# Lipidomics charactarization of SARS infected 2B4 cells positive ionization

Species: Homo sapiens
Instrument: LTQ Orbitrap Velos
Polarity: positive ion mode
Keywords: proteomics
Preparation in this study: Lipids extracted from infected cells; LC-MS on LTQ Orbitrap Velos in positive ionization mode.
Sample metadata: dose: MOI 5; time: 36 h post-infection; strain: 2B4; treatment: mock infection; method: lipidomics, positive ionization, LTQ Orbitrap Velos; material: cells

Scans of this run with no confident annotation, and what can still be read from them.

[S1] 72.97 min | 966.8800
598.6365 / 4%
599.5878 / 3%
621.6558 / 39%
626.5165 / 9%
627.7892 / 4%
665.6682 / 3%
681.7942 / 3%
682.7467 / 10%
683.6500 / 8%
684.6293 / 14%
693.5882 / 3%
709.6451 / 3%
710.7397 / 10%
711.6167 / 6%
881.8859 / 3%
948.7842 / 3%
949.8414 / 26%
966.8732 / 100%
Tentative composition C61H117NNaO5+. Another ion of the same compound would help confirm this.

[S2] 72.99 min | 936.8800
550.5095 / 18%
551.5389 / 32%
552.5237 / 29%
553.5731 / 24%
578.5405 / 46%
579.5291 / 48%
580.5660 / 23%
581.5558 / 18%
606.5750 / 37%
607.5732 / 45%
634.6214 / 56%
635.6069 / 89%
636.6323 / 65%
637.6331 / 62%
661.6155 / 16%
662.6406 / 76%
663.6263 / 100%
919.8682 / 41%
Tentative composition C59H116NO6+. The selected precursor is its M+2 isotope peak.

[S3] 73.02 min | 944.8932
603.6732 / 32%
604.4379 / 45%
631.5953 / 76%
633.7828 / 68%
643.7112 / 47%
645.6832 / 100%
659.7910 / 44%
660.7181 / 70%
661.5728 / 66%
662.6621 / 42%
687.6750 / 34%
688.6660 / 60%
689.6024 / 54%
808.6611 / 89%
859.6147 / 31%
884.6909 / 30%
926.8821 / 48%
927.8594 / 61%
Tentative composition C61H118NO5+.

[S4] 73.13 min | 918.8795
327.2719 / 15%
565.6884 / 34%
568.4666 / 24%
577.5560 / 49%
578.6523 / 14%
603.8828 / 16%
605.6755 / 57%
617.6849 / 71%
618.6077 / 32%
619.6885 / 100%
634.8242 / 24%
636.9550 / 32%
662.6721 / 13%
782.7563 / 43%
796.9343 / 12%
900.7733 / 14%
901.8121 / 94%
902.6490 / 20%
Tentative composition C59H116NO5+.

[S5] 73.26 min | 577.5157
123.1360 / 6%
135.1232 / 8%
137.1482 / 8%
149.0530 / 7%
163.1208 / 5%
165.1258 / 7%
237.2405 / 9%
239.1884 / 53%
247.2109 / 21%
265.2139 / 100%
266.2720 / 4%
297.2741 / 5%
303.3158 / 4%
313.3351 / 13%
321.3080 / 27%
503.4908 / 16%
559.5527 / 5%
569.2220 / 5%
Tentative composition C37H69O4+.

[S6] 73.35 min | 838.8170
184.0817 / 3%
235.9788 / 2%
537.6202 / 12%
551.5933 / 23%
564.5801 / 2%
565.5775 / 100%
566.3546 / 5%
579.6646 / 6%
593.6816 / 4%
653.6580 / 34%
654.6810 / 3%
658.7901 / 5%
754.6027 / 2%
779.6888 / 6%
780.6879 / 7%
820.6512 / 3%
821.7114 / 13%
Tentative composition C53H108NO5+. A better scan would help confirm this. (p = 0.73)

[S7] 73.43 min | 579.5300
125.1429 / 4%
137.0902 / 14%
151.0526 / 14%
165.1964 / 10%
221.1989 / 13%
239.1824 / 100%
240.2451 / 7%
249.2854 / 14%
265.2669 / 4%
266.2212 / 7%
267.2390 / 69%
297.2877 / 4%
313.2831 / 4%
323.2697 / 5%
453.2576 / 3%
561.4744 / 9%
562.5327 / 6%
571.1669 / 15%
Composition C37H71O4+; not identified further. A better scan would help confirm this.

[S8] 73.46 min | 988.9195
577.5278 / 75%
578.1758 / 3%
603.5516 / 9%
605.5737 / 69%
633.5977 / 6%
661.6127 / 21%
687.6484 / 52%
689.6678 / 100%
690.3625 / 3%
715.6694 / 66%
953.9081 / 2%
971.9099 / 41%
Tentative composition C63H122NO6+. A better scan would help confirm this.
